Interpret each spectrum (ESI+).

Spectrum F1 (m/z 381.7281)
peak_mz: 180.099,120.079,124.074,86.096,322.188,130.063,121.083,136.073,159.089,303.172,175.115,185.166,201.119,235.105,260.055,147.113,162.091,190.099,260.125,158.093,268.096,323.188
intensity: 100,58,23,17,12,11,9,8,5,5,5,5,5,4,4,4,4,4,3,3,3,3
Low-mass fragments fit 120.079 C8H10N+, 86.096 C5H12N+. Retention time: 3.5 min.

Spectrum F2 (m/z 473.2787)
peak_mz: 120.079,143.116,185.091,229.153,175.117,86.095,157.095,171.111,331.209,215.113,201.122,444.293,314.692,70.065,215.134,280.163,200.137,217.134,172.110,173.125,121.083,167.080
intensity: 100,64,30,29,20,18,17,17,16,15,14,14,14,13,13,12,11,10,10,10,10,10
assignment: C8H10N+,C7H15N2O+,C8H13N2O3+,C11H21N2O3+,C6H15N4O2+,C5H12N+,C7H13N2O2+,C8H15N2O2+,-,C8H15N4O3+,C9H17N2O3+,-,-,C4H8N+,-,C14H22N3O3+ loss of C8H19NO2S,C9H18N3O2+,C10H21N2OS+,C12H14N+,C8H17N2O2+,-,C8H11N2O2+
Likely formula C22H40N4O5S ([M+H]+, ion C22H41N4O5S+). This scan alone may not settle the call. Retention time: 3.5 min.

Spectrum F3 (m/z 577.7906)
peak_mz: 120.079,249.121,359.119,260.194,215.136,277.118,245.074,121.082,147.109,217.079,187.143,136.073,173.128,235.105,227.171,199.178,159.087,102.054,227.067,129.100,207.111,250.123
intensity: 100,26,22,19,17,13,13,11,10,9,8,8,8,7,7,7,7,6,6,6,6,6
Low-mass fragments fit 102.054 C4H8NO2+. Retention time: 3.5 min.

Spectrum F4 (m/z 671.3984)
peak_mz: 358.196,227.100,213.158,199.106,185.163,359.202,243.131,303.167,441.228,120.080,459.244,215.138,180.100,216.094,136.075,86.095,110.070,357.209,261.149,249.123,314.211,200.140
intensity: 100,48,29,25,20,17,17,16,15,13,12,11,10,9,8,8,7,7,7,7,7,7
assignment: -,-,C11H21N2O2+,C9H15N2O3+,C10H21N2O+,-,-,C17H23N2O3+,-,C8H10N+,C20H35N4O8+,C10H19N2O3+,C10H14NO2+,-,C8H10NO+,C5H12N+,C5H8N3+,-,-,-,-,C14H18N+
Likely formula C31H54N6O10 ([M+H]+, ion C31H55N6O10+). Retention time: 3.5 min.

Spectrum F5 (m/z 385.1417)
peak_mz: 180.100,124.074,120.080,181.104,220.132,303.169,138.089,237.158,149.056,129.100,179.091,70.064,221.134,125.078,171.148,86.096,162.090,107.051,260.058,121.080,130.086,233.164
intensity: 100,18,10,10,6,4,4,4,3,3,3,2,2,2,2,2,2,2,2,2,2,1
Candidate ion formulas, none certain: C17H25N2O6S+ (score 0.17, explains 88%). Low-mass fragments fit 120.080 C8H10N+. Retention time: 3.5 min.

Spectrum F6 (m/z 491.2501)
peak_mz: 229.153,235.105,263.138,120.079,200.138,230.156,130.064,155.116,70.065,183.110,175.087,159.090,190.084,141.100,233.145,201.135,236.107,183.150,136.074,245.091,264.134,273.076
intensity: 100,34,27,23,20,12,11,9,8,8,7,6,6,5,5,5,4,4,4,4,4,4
assignment: C11H21N2O3+,C12H15N2O3+,-,C8H10N+,C9H18N3O2+,-,C9H8N+,C8H15N2O+,C4H8N+,C9H15N2O2+,-,C10H11N2+,C11H12NO2+,C7H13N2O+,-,C13H17N2+,-,-,-,-,-,-
Likely formula C24H34N4O7 ([M+H]+, ion C24H35N4O7+). Retention time: 3.6 min.
Chance of each structure for C24H34N4O7 [M+H]+: CCC(C)C(NC(=O)C1CCCN1C(=O)C(Cc1ccccc1)NC(=O)C(N)CC(=O)O)C(=O)O (in silico) 15%; CC(C)CC(NC(=O)C1CCCN1C(=O)C(Cc1ccccc1)NC(=O)C(N)CC(=O)O)C(=O)O (in silico) 6%; none of these 79%

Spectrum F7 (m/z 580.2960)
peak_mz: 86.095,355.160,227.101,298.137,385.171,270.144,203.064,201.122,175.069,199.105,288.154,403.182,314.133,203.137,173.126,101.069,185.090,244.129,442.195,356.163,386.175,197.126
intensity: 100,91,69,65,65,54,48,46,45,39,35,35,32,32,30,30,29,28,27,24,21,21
Low-mass fragments fit 101.069 C4H9N2O+, 86.095 C5H12N+. Retention time: 3.6 min.

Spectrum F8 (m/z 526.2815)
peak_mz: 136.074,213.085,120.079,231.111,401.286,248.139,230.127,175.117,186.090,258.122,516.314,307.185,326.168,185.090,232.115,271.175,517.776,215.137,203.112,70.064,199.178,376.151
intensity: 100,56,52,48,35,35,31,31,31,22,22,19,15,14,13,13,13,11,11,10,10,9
Low-mass fragments fit 70.064 C4H8N+. Retention time: 3.6 min.

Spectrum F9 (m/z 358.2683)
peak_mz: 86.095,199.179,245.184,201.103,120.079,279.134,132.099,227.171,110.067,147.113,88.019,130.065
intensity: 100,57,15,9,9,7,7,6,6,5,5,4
assignment: C5H12N+,C11H23N2O+ loss of C7H13NO3,C12H25N2O3+ loss of C6H11NO,-,C8H10N+,-,C6H14NO2+,-,-,-,-,-
Likely formula C18H35N3O4 ([M+H]+, ion C18H36N3O4+). Retention time: 3.6 min.
Chance of each structure for C18H35N3O4 [M+H]+: Leu-leu-leu, CC(C)CC(N)C(=O)NC(CC(C)C)C(=O)NC(CC(C)C)C(=O)O 15%; Ile-Ile-Ile, CCC(C)C(N)C(=O)NC(C(=O)NC(C(=O)O)C(C)CC)C(C)CC 4%; none of these 81%

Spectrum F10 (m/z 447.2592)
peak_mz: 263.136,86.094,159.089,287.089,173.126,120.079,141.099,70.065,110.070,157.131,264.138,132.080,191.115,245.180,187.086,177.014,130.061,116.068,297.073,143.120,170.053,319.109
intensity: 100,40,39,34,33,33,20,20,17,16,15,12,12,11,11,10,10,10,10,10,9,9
assignment: C14H19N2O3+ loss of C9H16N2O2,C5H12N+,C10H11N2+,C16H15O5+ loss of C7H20N4,C8H17N2O2+,C8H10N+,-,C4H8N+,C5H8N3+,C8H17N2O+,-,C9H10N+,C11H15N2O+,-,C11H11N2O+,-,-,-,-,-,C6H8N3O3+,-
Ion formula probably C23H35N4O5+. Retention time: 3.6 min.

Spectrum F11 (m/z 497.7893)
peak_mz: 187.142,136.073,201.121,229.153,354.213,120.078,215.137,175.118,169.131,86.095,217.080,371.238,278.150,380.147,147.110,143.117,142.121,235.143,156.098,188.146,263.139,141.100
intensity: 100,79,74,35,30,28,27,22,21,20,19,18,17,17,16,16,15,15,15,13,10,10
Low-mass fragments fit 147.110 C6H15N2O2+, 86.095 C5H12N+. Retention time: 3.6 min.

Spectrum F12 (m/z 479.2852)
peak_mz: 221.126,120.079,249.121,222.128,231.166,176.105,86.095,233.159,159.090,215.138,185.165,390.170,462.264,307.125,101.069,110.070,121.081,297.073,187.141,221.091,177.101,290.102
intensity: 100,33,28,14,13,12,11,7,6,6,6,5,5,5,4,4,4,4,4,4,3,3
assignment: C12H17N2O2+,C8H10N+,C13H17N2O3+,-,C11H23N2O3+,C11H14NO+,C5H12N+,C9H21N4O3+,C10H11N2+,C10H19N2O3+,-,-,-,C15H19N2O5+ loss of C9H20N2O,C4H9N2O+,C5H8N3+,-,-,-,-,-,-
Ion formula probably C24H39N4O6+. Retention time: 3.6 min.

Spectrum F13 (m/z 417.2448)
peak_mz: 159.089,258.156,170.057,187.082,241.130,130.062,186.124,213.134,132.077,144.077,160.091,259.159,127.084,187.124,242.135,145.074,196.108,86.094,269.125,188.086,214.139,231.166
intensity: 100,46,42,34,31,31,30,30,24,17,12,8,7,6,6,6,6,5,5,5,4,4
assignment: C10H11N2+,C15H20N3O+ loss of C7H13NO3,-,-,C15H17N2O+ loss of C7H16N2O3,-,-,-,-,-,-,-,C6H11N2O+,-,-,C9H9N2+,C14H14N+,-,C16H17N2O2+ loss of C6H16N2O2,-,-,C11H23N2O3+ loss of C11H10N2O
Tentatively CC(C)CC(NC(=O)C(NC(=O)C(N)Cc1c[nH]c2ccccc12)C(C)C)C(=O)O or a related isomer (C22H32N4O4, [M+H]+). This scan alone may not settle the call. Retention time: 3.7 min.
Chance of each structure for C22H32N4O4 [M+H]+: CC(C)CC(NC(=O)C(NC(=O)C(N)Cc1c[nH]c2ccccc12)C(C)C)C(=O)O 19%; CCC(C)C(NC(=O)C(NC(=O)C(N)Cc1c[nH]c2ccccc12)C(C)C)C(=O)O 5%; none of these 76%

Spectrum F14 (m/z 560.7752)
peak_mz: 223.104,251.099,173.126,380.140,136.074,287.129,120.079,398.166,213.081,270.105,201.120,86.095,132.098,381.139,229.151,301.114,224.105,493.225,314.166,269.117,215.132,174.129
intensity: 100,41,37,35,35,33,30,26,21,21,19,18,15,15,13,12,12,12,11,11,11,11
Low-mass fragments fit 120.079 C8H10N+, 86.095 C5H12N+. Retention time: 3.7 min.

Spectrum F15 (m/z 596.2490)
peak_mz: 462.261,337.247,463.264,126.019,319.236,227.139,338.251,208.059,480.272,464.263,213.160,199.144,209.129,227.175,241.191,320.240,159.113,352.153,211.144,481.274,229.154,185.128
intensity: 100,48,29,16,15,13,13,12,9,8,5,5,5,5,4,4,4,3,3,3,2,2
assignment: C22H40NO9+ loss of C4H6OS2,C24H33O+,-,-,C24H31+,C16H19O+,-,C10H10NO4+,C22H42NO10+ loss of C4H4S2,-,-,-,C16H17+,C17H23+,-,-,-,-,-,-,-,-
Tentatively 3-Sulfocholyltaurine, CC(CCC(=O)NCCS(=O)(=O)O)C1CCC2C3C(O)CC4CC(OS(=O)(=O)O)CCC4(C)C3CC(O)C12C or a related isomer (C26H45NO10S2, [M+H]+). Likely class: Steroids and steroid derivatives. Retention time: 3.8 min.
Chance of each structure for C26H45NO10S2 [M+H]+: 3-Sulfocholyltaurine, CC(CCC(=O)NCCS(=O)(=O)O)C1CCC2C3C(O)CC4CC(OS(=O)(=O)O)CCC4(C)C3CC(O)C12C 40%; CC(CCC(=O)NCCS(=O)(=O)O)C1CCC2C3C(OS(=O)(=O)O)CC4CC(O)CCC4(C)C3CC(O)C12C 13%; CC(CCC(=O)NCCS(=O)(=O)O)C1CCC2C3C(OS(=O)(=O)O)C(O)C4CC(O)CCC4(C)C3CCC12C 6%; none of these 41%

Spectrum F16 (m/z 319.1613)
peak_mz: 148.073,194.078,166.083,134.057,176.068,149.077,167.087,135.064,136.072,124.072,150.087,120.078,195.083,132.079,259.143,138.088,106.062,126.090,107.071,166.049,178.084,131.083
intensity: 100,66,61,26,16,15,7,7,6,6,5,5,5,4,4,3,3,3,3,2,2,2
assignment: C9H10NO+ loss of C8H13NO3,C10H12NO3+ loss of C7H11NO,C9H12NO2+ loss of C8H11NO2,-,C10H10NO2+ loss of C7H13NO2,-,-,C5H11O4+ loss of C12H12N2,-,-,-,-,-,-,-,-,-,-,-,-,-,-
Likely formula C17H22N2O4 ([M+H]+, ion C17H23N2O4+). This scan alone may not settle the call. Retention time: 3.9 min.

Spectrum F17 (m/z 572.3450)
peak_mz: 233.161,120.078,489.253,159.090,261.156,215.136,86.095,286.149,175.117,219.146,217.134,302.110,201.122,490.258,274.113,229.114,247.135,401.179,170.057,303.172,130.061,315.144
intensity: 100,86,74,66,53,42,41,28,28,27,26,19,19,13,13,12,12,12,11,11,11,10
assignment: -,C8H10N+,-,C10H11N2+,C15H21N2O2+,C10H19N2O3+,C5H12N+,-,C6H15N4O2+,C13H19N2O+,C10H21N2OS+,-,C9H17N2O3+,-,-,-,C12H23O3S+,C17H29N4O5S+ loss of C10H21NO,-,-,-,C13H23N4O3S+
Likely formula C27H49N5O6S ([M+H]+, ion C27H50N5O6S+). This scan alone may not settle the call. Retention time: 3.9 min.

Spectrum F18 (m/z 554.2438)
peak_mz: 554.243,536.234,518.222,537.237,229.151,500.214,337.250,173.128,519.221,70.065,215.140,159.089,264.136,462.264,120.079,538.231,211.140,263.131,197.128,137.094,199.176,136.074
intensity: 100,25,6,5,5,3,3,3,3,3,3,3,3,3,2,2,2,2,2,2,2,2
Candidate ion formulas, none certain: C27H35F3N3O6+ (score 0.11, explains 88%). Low-mass fragments fit 70.065 C4H8N+. Retention time: 4.0 min.

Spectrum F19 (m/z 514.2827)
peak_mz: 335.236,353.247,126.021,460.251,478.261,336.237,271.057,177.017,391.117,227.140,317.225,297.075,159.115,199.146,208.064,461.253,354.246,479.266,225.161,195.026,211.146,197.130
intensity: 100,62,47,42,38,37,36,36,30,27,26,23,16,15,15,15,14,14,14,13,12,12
assignment: -,-,C2H8NO3S+,-,-,-,-,C9H5O4+,-,C16H19O+,-,C14H17O5S+,C12H15+,C15H19+,-,-,C16H36NO7+ loss of C10H8S,-,C17H21+,C9H7O5+,C16H19+,C15H17+
[M+H]+ of C26H43NO7S; best candidate, uncertain: 7-oxo-taurodeoxycholate, CC(CCC(=O)NCCS(=O)(=O)O)C1CCC2C3C(=O)CC4CC(O)CCC4(C)C3CC(O)C12C. Likely class: Steroids and steroid derivatives. Retention time: 4.1 min.
Chance of each structure for C26H43NO7S [M+H]+: 7-oxo-taurodeoxycholate, CC(CCC(=O)NCCS(=O)(=O)O)C1CCC2C3C(=O)CC4CC(O)CCC4(C)C3CC(O)C12C 68%; none of these 32%

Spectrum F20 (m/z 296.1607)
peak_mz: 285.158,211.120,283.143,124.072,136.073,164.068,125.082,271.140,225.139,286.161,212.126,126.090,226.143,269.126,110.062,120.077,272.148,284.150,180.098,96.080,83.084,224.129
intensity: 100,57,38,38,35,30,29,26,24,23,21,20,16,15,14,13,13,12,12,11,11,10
Low-mass fragments fit 96.080 C6H10N+, 83.084 C6H11+. Retention time: 4.1 min.

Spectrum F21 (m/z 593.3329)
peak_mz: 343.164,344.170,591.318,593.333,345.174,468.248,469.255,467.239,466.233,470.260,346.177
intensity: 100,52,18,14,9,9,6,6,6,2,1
assignment: -,C22H22N3O+,-,C33H45N4O6+ precursor,-,-,C28H37O6+ loss of C5H8N4,C28H35O6+ loss of C5H10N4,C31H32NO3+ loss of C2H13N3O3,-,-
Likely formula C33H44N4O6 ([M+H]+, ion C33H45N4O6+). Likely class: Tetrapyrroles and derivatives. Retention time: 4.1 min.
Chance of each structure for C33H44N4O6 [M+H]+: CCC1=C(C)C(=O)NC1CC1=NC(=Cc2[nH]c(CC3NC(=O)C(CC)C3C)c(C)c2CCC(=O)O)C(CCC(=O)O)=C1C (in silico) 12%; CCC=C(C)C(Cc1[nH]c(C=C2N=C(CC3NC(=O)C(C)=C3CC)C(C)=C2CCC(=O)O)c(CCC(=O)O)c1C)NC=O 4%; none of these 84%

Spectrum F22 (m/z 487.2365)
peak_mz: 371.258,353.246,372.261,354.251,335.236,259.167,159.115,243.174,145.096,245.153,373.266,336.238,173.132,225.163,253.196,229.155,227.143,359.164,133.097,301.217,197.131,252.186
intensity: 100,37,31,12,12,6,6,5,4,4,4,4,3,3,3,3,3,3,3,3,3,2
assignment: C21H39O3S+ loss of C3O5,-,-,-,C21H35OS+ loss of C3H4O7,C17H23O2+,C12H15+,C14H27OS+,-,C13H25O2S+,-,-,-,-,-,-,-,-,-,-,-,-
Ion formula probably C24H39O8S+. Likely class: Steroids and steroid derivatives. Retention time: 4.5 min.
Chance of each structure for C24H38O8S [M+H]+: CC(CCC(=O)O)C1CCC2C3C(OS(=O)(=O)O)CC4CC(=O)CCC4(C)C3CC(O)C12C 22%; CC(CCC(=O)O)C1CCC2C3C(O)C=C4CC(OS(=O)(=O)O)CCC4(C)C3CC(O)C12C (in silico) 3%; none of these 75%

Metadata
Species: Mus musculus
Instrument: impact
Preparation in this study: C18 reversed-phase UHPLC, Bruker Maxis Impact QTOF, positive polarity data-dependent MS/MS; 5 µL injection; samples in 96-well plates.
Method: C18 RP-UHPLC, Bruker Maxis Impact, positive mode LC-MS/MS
